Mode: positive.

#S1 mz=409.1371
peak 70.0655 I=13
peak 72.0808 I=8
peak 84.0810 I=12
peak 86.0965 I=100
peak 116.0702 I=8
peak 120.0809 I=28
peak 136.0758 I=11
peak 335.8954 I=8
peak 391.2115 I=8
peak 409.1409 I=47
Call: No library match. Tentative formulas, best first: C20H20F3N2O4+ 0.24. By mass alone: 136.0758 C8H10NO+, 120.0809 C8H10N+, 116.0702 C5H10NO2+, 86.0965 C5H12N+, 84.0810 C5H10N+, 72.0808 C4H10N+, 70.0655 C4H8N+. Commonly read as 120.0809 (phenylalanine immonium), 86.0965 (leucine or isoleucine immonium), though other structures fit. Observed at 3.1 min.

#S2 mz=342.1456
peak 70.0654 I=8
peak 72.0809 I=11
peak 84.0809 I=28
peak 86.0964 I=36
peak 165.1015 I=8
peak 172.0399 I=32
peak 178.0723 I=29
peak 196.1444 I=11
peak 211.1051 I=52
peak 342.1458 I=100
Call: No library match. No confident formula. By mass alone: 86.0964 C5H12N+, 84.0809 C5H10N+, 72.0809 C4H10N+, 70.0654 C4H8N+. Commonly read as 86.0964 (leucine or isoleucine immonium), 84.0809 (lysine or pipecolate immonium), though other structures fit. Observed at 2.0 min.

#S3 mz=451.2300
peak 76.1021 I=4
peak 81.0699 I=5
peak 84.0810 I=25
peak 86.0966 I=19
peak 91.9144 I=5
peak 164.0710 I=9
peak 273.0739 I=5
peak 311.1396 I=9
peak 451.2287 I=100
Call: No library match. No confident formula. By mass alone: 86.0966 C5H12N+, 84.0810 C5H10N+, 81.0699 C6H9+. Commonly read as 86.0966 (leucine or isoleucine immonium), 84.0810 (lysine or pipecolate immonium), though other structures fit. Observed at 3.2 min.

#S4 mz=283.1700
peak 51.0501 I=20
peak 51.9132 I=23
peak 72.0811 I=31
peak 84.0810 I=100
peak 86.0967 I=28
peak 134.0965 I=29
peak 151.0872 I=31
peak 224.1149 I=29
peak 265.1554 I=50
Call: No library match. No confident formula. By mass alone: 134.0965 C9H12N+, 86.0967 C5H12N+, 84.0810 C5H10N+, 72.0811 C4H10N+. Commonly read as 86.0967 (leucine or isoleucine immonium), 84.0810 (lysine or pipecolate immonium), though other structures fit. Observed at 2.2 min.

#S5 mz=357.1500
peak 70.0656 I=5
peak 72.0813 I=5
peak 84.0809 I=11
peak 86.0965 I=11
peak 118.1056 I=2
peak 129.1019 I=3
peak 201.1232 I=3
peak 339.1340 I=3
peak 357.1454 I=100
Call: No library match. Tentative formulas, best first: C12H25N2O10+ 0.62. Assuming C12H25N2O10+: fragment formulas: 201.1232 C9H17N2O3+, 129.1019 C6H13N2O+, 86.0965 C5H12N+, 84.0809 C5H10N+, 72.0813 C4H10N+, 70.0656 C4H8N+. Observed at 2.9 min.

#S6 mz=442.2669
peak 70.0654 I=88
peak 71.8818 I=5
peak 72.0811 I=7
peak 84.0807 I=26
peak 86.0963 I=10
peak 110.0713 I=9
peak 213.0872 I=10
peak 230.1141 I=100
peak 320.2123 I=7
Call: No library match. Tentative formulas, best first: C23H37N3NaO4+ 0.12. By mass alone: 110.0713 C5H8N3+, 86.0963 C5H12N+, 84.0807 C5H10N+, 72.0811 C4H10N+, 70.0654 C4H8N+. Commonly read as 84.0807 (lysine or pipecolate immonium), 70.0654 (proline immonium), though other structures fit. Observed at 0.7 min.

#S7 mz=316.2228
peak 72.0810 I=100 = C4H10N+
peak 86.0966 I=9 = C5H12N+
peak 91.0389 I=5 = C3H7O3+
peak 171.1495 I=50 = C9H19N2O+
peak 199.1443 I=27 = C10H19N2O2+
Call: Likely CC(C)C(N)C(=O)NC(C(=O)NC(C(=O)O)C(C)C)C(C)C or a close isomer (C15H29N3O4, [M+H]+). Observed at 1.8 min.
Possible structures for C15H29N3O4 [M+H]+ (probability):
CC(C)C(N)C(=O)NC(C(=O)NC(C(=O)O)C(C)C)C(C)C 72%
something else 28%

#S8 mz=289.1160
peak 70.0653 I=10 = C4H8N+
peak 74.0605 I=8 = C3H8NO+
peak 84.0810 I=10 = C5H10N+
peak 86.0967 I=15 = C5H12N+
peak 105.0698 I=100 = C8H9+
peak 175.1192 I=8
peak 196.8675 I=8
peak 229.1335 I=7
peak 271.1074 I=15
peak 289.1180 I=32 = C13H18N2NaO4+ precursor
Call: Tentatively H-Thr-Phe-OH, CC(O)C(N)C(=O)NC(Cc1ccccc1)C(=O)O or a related isomer (C13H18N2O4, [M+Na]+). This ion alone may not settle the call. Observed at 0.9 min.

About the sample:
Sample origin: Mus musculus
MS platform: Q Exactive
Preparation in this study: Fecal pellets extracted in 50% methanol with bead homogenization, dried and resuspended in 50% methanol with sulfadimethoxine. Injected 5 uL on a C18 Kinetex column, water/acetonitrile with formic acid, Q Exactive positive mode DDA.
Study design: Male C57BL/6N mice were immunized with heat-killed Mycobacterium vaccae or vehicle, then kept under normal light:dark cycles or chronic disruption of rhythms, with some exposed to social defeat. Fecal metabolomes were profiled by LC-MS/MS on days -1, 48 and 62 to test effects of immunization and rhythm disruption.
Treatment: vehicle (borate-buffered saline)
Material: feces
Social defeat: SHC
Latitude and longitude as deposited: 40.10 N, 107.25 W
Setting: normal light:dark cycle
Method: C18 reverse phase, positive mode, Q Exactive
Time: day -1
Strain: C57BL/6N
Study: ONR Primary - Stool
Repository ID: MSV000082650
